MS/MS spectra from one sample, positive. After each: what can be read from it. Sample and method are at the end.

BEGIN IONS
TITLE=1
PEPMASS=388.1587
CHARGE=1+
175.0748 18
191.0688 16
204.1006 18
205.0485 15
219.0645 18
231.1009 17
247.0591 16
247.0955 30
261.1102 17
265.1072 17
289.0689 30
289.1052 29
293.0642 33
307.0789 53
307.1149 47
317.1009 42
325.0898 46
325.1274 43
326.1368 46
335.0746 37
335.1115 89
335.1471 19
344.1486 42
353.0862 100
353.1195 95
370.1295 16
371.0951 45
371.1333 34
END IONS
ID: Best ion formula, uncertain: C17H26NO9+. Retention time: 157 s.

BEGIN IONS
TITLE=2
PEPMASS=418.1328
109.0643 20 C7H9O+
139.0382 19 C7H7O3+
203.0701 18 C12H11O3+
207.0650 21 C11H11O4+
219.0652 18 C12H11O4+
221.0443 19 C11H9O5+
231.1006 21 C14H15O3+
247.0948 20 C14H15O4+
291.0850 41 C15H15O6+
305.0625 24
309.0943 21
319.0785 24
319.1138 24
321.0985 18
323.0742 41 C15H15O8+
323.1101 19
337.0902 63 C16H17O8+
337.1274 45
347.1107 52
347.1489 18
351.0708 26
355.1016 61 C16H19O9+
365.0848 61 C17H17O9+
365.1231 60
383.0918 100
383.1325 60
401.1044 23
418.1335 83 C17H24NO11+ (precursor)
END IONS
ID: Best ion formula, uncertain: C17H24NO11+. Retention time: 156 s.

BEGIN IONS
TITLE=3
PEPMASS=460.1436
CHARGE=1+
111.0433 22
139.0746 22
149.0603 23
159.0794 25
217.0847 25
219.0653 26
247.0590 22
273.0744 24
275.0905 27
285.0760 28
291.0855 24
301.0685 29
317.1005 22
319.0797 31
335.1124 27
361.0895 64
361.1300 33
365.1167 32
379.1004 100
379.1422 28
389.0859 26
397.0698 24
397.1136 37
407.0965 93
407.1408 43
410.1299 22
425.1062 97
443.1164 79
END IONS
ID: Mass differences fit NH3 to 443.1164, H2O + NH3 to 425.1062. Small ions: 159.0794 C11H11O+, 111.0433 C6H7O2+. Retention time: 155 s.

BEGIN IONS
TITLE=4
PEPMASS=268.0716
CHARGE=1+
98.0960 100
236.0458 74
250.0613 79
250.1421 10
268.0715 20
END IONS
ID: Candidate ion formulas, none certain: C12H15NO4P+ 0.88. If right, neutral C12H14NO4P, [M+H]+. If C12H15NO4P+: main product ions: 250.0613 C12H13NO3P+, 236.0458 C11H11NO3P+, 98.0960 C6H12N+. Mass differences fit H2O to 250.0613, CH4O to 236.0458. Retention time: 133 s.

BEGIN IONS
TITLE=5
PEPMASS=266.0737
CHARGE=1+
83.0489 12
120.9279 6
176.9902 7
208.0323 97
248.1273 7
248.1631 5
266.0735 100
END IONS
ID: Candidate ion formulas, none certain: C10H21BrNO2+ 0.10. Small ions: 83.0489 C5H7O+. Retention time: 165 s.

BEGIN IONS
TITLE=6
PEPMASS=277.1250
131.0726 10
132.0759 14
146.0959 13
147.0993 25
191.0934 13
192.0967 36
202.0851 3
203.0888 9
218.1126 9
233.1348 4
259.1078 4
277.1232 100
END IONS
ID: Ion formula C15H18NO4+; adduct and structure open. What was isolated is the M+1 isotope of that ion. Retention time: 141 s.

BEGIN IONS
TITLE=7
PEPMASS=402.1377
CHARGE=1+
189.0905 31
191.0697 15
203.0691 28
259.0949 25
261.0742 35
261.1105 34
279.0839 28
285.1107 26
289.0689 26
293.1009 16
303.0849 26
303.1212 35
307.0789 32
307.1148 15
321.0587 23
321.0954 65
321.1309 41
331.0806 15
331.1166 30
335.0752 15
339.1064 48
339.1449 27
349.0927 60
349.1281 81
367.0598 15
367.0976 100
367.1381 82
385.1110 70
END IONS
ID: Likely formula C17H20O10 ([M+NH4]+, ion C17H24NO10+). Retention time: 172 s.

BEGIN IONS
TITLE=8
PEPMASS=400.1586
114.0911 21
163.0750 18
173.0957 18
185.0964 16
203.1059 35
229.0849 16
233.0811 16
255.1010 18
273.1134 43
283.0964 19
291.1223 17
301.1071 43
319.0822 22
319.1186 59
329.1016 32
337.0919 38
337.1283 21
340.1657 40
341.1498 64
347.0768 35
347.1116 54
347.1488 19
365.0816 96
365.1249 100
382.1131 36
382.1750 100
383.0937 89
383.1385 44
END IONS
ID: Best ion formula, uncertain: C18H26NO9+. Retention time: 151 s.

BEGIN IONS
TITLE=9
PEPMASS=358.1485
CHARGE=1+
107.0723 15
109.0646 11 C7H9O+
128.0696 10
135.0805 10 C9H11O+
161.0952 10 C11H13O+
175.1108 12 C12H15O+
189.0893 13 C12H13O2+
190.1216 15 C12H16NO+
217.0860 19 C13H13O3+
219.1013 11 C13H15O3+
231.1000 20 C14H15O3+
232.1326 73 C14H18NO2+
233.0801 11 C13H13O4+
259.0958 32 C15H15O4+
263.0913 17
276.1224 17 C15H18NO4+
277.0681 30
277.1057 42 C15H17O5+
287.1263 11
295.0809 15 C14H15O7+
295.1156 29 C15H19O6+
305.0670 17
305.1004 73 C16H17O6+
323.0745 55
323.1118 100 C16H19O7+
340.1421 15
341.0862 50
341.1234 55
END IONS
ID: Best ion formula, uncertain: C16H24NO8+. Retention time: 139 s.

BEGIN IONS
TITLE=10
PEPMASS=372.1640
130.1587 13
177.0898 14 C11H13O2+
185.0951 12 C13H13O+
189.0896 11 C12H13O2+
201.0901 24 C13H13O2+
203.1062 11 C13H15O2+
205.0857 12 C12H13O3+
219.1008 27 C13H15O3+
231.0644 13
231.1004 36 C14H15O3+
245.0791 14 C14H13O4+
245.1163 27 C15H17O3+
247.0960 13 C14H15O4+
263.0907 28 C14H15O5+
273.0743 27 C15H13O5+
273.1109 41 C16H17O4+
277.1061 14 C15H17O5+
291.0847 28 C15H15O6+
291.1210 54 C16H19O5+
301.1068 23 C17H17O5+
309.0966 30 C15H17O7+
309.1302 29
319.0803 27
319.1163 50 C17H19O6+
337.0899 100
337.1271 94 C17H21O7+
355.0994 63
355.1385 46
END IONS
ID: Likely formula C17H22O8 ([M+NH4]+, ion C17H26NO8+). Retention time: 176 s.

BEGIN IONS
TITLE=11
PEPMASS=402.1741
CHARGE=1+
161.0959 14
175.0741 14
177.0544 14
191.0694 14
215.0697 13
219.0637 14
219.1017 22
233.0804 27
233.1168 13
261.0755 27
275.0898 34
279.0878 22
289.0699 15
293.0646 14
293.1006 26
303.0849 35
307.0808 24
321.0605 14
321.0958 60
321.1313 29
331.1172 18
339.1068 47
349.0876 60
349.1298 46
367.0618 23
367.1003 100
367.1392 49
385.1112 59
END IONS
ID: Likely formula C18H24O9 ([M+NH4]+, ion C18H28NO9+). Retention time: 160 s.

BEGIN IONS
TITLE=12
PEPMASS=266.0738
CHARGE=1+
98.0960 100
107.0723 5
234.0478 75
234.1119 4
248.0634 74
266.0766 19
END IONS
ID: Candidate ion formulas, none certain: C11H15ClF2NO2+ 0.76; C10H21BrNO2+ 0.16. If right, neutral C11H14ClF2NO2, [M+H]+. If C11H15ClF2NO2+: fragments: 248.0634 C11H13ClF2NO+, 234.0478 C10H11ClF2NO+, 98.0960 C6H12N+. Mass differences fit H2O to 248.0634, CH4O to 234.0478. Retention time: 134 s.

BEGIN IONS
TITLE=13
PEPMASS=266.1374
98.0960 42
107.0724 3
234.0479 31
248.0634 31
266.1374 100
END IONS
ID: Best ion formula, uncertain: C14H20NO4+. Retention time: 135 s.

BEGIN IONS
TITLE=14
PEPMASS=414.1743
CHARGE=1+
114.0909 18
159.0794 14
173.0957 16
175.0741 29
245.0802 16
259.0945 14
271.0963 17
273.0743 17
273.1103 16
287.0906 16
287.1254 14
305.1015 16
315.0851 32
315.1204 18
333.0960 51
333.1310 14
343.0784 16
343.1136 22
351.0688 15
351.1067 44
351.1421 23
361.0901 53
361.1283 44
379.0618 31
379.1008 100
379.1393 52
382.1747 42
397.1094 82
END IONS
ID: Likely formula C19H24O9 ([M+NH4]+, ion C19H28NO9+). Retention time: 153 s.

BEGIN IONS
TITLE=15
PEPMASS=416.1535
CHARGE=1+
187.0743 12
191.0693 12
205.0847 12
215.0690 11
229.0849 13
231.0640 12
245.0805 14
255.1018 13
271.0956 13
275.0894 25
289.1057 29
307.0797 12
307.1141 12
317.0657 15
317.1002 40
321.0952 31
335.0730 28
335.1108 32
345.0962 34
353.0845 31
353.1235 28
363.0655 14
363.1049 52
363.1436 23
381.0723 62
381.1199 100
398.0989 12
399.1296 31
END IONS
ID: Likely formula C18H22O10 ([M+NH4]+, ion C18H26NO10+). Retention time: 149 s.

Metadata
Source given for the study: environmental samples
Instrument: Q Exactive
This injection: method: C18 reverse phase, positive mode, Q Exactive; extract: solid phase extraction (PPL), methanol; material: soil dissolved organic matter; setting: Amazon rain-forest soil
Title: Soil DOM
